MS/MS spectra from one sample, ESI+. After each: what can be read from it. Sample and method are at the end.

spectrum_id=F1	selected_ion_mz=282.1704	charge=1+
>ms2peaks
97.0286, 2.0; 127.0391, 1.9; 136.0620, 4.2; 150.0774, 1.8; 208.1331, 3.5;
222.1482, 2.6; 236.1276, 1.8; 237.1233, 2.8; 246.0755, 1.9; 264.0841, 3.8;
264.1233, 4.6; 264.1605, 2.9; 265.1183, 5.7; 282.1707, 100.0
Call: Tentative composition C15H24NO4+. Retention 42 s.

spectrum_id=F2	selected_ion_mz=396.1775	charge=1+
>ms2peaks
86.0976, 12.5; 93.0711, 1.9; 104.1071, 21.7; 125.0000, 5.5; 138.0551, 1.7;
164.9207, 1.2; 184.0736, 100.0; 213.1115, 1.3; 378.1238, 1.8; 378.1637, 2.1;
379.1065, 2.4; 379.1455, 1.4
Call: Tentatively the lipid LPC 8:2;O (C16H30NO8P, [M+H]+). Estimated probability 0.78. Retention 42 s.

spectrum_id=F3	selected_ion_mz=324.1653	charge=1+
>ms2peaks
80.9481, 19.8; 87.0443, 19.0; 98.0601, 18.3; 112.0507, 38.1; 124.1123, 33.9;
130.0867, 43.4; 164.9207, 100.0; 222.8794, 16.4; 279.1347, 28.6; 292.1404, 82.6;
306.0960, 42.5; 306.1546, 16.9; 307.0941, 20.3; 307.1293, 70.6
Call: The ion is C13H26NO8+. This scan alone may not settle the call. Retention 44 s.

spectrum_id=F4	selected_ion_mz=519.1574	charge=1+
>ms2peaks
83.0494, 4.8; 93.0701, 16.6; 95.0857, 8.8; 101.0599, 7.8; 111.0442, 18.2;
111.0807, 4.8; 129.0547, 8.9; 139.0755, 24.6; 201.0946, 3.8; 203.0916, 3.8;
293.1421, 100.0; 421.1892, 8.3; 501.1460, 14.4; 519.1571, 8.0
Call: Ranked ion formulas (unconfirmed): C26H28N2NaO6S+ (score 0.08, explains 100%). Losses from the precursor: H2O to 501.1460. Small ions: 139.0755 C8H11O2+, 129.0547 C6H9O3+, 111.0442 C6H7O2+, 101.0599 C5H9O2+, 95.0857 C7H11+, 93.0701 C7H9+. Retention 47 s.

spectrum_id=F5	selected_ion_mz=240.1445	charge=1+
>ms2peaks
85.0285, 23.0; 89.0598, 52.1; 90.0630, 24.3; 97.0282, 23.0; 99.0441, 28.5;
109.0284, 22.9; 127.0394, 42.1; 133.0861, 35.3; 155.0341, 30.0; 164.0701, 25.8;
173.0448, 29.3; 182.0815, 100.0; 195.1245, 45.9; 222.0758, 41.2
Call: Tentative composition C9H22NO6+. This spectrum alone may not be enough to confirm it. Retention 47 s.

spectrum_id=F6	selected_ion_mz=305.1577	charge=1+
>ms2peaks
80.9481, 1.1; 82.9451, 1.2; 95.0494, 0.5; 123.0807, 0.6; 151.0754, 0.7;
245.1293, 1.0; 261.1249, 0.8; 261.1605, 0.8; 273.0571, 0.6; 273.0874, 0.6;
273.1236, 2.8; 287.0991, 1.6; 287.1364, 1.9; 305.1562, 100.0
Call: The ion is C12H26NaO7+. Another ion of the same compound would help confirm this. Retention 43 s.

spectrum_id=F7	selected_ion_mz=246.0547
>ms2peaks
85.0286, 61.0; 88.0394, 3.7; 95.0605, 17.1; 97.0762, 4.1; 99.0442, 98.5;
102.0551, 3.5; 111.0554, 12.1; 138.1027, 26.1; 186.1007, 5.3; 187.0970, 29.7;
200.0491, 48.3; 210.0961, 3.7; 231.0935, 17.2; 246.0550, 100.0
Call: Main product ions: 200.0491 C7H10N3O2S+, 138.1027 C7H12N3+, 99.0442 C5H7O2+, 85.0286 C4H5O2+. Tentative composition C8H12N3O4S+. Estimated probability 0.52. Retention 44 s.

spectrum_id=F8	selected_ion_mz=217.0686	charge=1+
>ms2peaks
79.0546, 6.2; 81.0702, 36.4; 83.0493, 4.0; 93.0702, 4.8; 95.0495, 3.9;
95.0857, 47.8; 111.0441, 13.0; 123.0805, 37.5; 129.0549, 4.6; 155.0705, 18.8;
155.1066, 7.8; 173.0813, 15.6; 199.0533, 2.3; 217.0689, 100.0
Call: Tentative composition C7H14NaO6+. Estimated probability 0.88. Retention 47 s.

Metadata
Source given for the study: Ocean Environmental Samples
Instrument: Q Exactive
Study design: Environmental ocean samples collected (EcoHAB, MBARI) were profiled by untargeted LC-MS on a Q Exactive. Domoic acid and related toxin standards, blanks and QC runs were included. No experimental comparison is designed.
Sample metadata: method: Q Exactive
Data set: 220420 EcoHABMBARI0421 EnvMetabOrbi
Tags: Ocean
MassIVE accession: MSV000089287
